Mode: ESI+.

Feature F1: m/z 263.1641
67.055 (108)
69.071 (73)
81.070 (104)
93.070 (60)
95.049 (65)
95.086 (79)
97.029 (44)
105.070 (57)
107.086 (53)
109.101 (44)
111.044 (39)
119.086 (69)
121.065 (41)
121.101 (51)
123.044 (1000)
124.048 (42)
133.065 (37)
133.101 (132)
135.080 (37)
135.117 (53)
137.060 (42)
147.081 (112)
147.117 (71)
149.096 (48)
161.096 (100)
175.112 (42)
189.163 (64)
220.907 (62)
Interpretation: Low-mass fragments fit 161.096 C11H13O+, 147.117 C11H15+, 135.117 C10H15+, 133.101 C10H13+, 123.044 C7H7O2+, 121.101 C9H13+, 119.086 C9H11+, 107.086 C8H11+, 105.070 C8H9+, 95.086 C7H11+, 95.049 C6H7O+, 93.070 C7H9+, 81.070 C6H9+, 69.071 C5H9+, 67.055 C5H7+. No confident formula. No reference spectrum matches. Eluted at 3.9 min.

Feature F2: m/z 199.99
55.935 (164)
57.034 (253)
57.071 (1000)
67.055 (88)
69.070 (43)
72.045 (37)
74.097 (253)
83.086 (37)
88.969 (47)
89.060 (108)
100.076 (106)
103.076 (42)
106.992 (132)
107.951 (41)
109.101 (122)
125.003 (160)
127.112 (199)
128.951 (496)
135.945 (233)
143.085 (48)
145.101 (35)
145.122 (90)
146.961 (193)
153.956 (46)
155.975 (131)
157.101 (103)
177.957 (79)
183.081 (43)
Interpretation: Probably not a sample metabolite as such: iron adduct ion, FeC4H13O3Cl+. This scan alone may not settle the call. Confidence 0.89. Eluted at 3.8 min.

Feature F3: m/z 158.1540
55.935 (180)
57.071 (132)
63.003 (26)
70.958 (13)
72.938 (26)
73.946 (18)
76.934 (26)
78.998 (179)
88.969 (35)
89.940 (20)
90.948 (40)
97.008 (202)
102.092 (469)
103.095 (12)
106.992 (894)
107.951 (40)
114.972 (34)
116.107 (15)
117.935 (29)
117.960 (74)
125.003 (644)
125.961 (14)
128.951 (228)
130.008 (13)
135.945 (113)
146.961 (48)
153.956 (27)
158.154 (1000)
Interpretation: Low-mass fragments fit 102.092 C5H12NO+, 57.071 C4H9+. No confident formula. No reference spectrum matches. Eluted at 3.9 min.

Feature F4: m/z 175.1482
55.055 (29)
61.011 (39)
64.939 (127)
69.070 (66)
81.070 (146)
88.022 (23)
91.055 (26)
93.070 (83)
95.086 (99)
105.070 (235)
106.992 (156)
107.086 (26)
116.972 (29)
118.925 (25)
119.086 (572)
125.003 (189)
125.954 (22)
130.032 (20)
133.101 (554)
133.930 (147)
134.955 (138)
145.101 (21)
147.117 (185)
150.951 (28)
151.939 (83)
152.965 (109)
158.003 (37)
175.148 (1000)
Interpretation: Low-mass fragments fit 147.117 C11H15+, 133.101 C10H13+, 119.086 C9H11+, 105.070 C8H9+, 95.086 C7H11+, 93.070 C7H9+, 81.070 C6H9+, 69.070 C5H9+, 55.055 C4H7+. No confident formula. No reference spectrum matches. Eluted at 3.8 min.

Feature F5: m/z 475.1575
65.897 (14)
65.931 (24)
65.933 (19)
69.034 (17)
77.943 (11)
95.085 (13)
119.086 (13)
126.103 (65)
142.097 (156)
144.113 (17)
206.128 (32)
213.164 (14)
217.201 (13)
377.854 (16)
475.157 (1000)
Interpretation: Low-mass fragments fit 142.097 C6H12N3O+, 126.103 C6H12N3+, 119.086 C9H11+, 95.085 C7H11+, 69.034 C4H5O+. No confident formula. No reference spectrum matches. Eluted at 3.9 min.

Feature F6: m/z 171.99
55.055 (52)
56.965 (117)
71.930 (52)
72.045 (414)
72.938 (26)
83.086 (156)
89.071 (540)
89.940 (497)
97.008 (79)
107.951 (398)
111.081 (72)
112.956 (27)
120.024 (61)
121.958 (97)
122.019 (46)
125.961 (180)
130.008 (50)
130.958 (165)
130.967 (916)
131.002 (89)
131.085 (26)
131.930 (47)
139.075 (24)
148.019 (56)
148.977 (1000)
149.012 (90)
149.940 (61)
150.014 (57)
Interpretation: Reads as inorganic or metal-containing ion. Confidence 0.80. Eluted at 3.8 min.

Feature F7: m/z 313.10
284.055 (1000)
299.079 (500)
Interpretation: Probably not a sample metabolite as such: iron adduct ion, FeC10H27NO4S+. This scan alone may not settle the call. Confidence 0.73. Eluted at 3.8 min.

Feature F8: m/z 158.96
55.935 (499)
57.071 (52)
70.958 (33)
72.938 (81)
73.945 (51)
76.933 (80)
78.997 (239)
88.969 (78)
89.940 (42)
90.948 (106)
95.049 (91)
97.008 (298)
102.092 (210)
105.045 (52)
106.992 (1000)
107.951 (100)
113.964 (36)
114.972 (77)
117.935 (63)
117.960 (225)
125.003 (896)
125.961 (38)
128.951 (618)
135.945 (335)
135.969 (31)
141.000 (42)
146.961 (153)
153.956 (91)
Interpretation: Probably not a sample metabolite as such: calcium adduct ion, CaC4H2NO2Na+. Confidence 0.69. Eluted at 4.0 min.

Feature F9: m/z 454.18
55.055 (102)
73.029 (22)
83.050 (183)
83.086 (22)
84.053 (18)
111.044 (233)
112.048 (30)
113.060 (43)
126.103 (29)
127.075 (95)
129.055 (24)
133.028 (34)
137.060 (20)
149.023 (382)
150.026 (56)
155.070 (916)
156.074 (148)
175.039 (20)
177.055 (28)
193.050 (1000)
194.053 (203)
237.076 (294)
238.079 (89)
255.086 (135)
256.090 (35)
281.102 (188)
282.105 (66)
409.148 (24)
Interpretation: Tentative composition C22H29O10+. What was isolated is the M+1 isotope of that ion. Confidence 0.67. Eluted at 3.9 min.

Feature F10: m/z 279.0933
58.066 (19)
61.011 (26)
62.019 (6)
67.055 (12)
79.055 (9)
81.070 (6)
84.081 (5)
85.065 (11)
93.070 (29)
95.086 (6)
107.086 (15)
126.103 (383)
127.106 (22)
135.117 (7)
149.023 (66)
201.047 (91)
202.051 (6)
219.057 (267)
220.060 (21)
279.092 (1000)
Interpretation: No confident formula. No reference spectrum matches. Eluted at 4.0 min.

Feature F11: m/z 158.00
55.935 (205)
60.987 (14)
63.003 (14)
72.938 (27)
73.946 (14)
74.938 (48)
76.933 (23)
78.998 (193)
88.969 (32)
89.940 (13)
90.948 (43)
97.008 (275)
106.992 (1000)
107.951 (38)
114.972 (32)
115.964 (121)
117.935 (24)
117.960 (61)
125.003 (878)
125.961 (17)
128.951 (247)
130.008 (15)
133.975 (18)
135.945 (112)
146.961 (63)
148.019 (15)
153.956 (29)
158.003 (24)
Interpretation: Reads as inorganic or metal-containing ion. Confidence 0.80. Eluted at 3.8 min.

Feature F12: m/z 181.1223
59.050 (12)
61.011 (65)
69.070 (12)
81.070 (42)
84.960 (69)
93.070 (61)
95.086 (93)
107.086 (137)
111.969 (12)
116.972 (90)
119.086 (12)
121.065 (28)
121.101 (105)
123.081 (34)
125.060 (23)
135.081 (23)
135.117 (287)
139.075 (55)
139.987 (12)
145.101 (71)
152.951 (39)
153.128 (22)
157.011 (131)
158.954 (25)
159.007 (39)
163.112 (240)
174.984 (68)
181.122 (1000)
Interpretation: Low-mass fragments fit 153.128 C10H17O+, 135.117 C10H15+, 135.081 C9H11O+, 125.060 C7H9O2+, 123.081 C8H11O+, 121.101 C9H13+, 121.065 C8H9O+, 107.086 C8H11+, 95.086 C7H11+, 93.070 C7H9+, 81.070 C6H9+. No confident formula. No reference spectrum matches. Eluted at 3.8 min.

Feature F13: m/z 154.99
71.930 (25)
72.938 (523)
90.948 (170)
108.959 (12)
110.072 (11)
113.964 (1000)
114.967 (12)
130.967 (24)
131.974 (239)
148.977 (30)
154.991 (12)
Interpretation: Reads as inorganic or metal-containing ion. Confidence 0.80. Eluted at 4.0 min.

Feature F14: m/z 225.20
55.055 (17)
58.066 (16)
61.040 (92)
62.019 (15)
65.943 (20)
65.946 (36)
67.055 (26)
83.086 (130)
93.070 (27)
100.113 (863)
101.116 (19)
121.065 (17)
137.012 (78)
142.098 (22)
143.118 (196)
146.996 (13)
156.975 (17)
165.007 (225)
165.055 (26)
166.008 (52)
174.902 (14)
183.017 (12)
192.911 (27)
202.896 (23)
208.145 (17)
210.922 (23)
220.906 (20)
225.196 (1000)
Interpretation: No confident formula. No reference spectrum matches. Eluted at 4.0 min.

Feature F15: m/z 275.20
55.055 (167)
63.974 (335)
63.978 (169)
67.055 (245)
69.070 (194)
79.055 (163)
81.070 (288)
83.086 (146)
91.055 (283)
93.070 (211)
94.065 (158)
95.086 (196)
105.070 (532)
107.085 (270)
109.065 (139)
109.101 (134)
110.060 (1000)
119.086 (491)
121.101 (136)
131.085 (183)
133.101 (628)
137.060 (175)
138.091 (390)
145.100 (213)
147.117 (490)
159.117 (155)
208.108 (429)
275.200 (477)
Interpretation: Low-mass fragments fit 159.117 C12H15+, 147.117 C11H15+, 133.101 C10H13+, 131.085 C10H11+, 121.101 C9H13+, 119.086 C9H11+, 109.101 C8H13+, 109.065 C7H9O+, 107.085 C8H11+, 105.070 C8H9+, 95.086 C7H11+, 93.070 C7H9+, 91.055 C7H7+, 83.086 C6H11+, 81.070 C6H9+, 79.055 C6H7+, 69.070 C5H9+, 67.055 C5H7+, 55.055 C4H7+. Often a marker: 91.055 (benzyl or tropylium); isomers are possible. No confident formula. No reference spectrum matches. Eluted at 3.8 min.

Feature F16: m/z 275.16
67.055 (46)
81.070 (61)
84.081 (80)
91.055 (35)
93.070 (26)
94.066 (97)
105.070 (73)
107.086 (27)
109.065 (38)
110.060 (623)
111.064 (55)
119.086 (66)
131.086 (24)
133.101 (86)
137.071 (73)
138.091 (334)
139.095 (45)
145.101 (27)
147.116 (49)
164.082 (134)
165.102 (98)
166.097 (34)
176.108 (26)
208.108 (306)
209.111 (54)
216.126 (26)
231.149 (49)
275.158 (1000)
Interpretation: Low-mass fragments fit 138.091 C8H12NO+, 133.101 C10H13+, 110.060 C6H8NO+, 109.065 C7H9O+, 94.066 C6H8N+, 84.081 C5H10N+, 81.070 C6H9+, 67.055 C5H7+. No confident formula. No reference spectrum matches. Eluted at 3.8 min.

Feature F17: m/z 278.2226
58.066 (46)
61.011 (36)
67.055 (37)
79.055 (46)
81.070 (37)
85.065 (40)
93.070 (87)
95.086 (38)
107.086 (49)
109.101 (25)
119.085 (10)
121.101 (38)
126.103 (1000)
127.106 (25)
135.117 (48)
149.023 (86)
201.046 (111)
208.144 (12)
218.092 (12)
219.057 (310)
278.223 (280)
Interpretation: Low-mass fragments fit 126.103 C6H12N3+, 93.070 C7H9+. No confident formula. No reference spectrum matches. Eluted at 4.0 min.

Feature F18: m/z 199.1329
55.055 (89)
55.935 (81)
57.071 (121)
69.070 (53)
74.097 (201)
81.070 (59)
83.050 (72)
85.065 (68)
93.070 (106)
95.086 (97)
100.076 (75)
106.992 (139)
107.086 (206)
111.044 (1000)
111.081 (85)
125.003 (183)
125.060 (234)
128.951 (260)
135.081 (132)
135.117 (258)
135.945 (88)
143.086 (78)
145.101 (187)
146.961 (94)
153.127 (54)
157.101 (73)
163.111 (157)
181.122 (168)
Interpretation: Low-mass fragments fit 153.127 C10H17O+, 135.117 C10H15+, 125.060 C7H9O2+, 111.081 C7H11O+, 111.044 C6H7O2+, 107.086 C8H11+, 95.086 C7H11+, 93.070 C7H9+, 85.065 C5H9O+, 83.050 C5H7O+, 81.070 C6H9+, 74.097 C4H12N+, 69.070 C5H9+, 55.055 C4H7+. No confident formula. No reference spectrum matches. Eluted at 3.9 min.

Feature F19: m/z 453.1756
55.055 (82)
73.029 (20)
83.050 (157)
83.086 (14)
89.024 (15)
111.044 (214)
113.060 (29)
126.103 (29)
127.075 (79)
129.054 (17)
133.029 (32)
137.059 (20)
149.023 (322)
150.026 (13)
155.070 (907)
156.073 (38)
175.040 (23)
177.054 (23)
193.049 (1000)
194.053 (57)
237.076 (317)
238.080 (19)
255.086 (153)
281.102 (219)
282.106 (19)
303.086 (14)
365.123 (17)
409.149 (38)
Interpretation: Low-mass fragments fit 155.070 C8H11O3+, 127.075 C7H11O2+, 111.044 C6H7O2+, 83.050 C5H7O+. No confident formula. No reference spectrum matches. Eluted at 3.9 min.

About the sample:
Species: Euphorbiaceae
Instrument: Q-Exactive Plus
Preparation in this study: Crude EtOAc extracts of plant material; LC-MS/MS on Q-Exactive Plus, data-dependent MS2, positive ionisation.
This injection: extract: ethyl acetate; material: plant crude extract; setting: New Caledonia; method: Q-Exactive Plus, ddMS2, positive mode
Project: New Caledonian Euphorbiaceae part2
MassIVE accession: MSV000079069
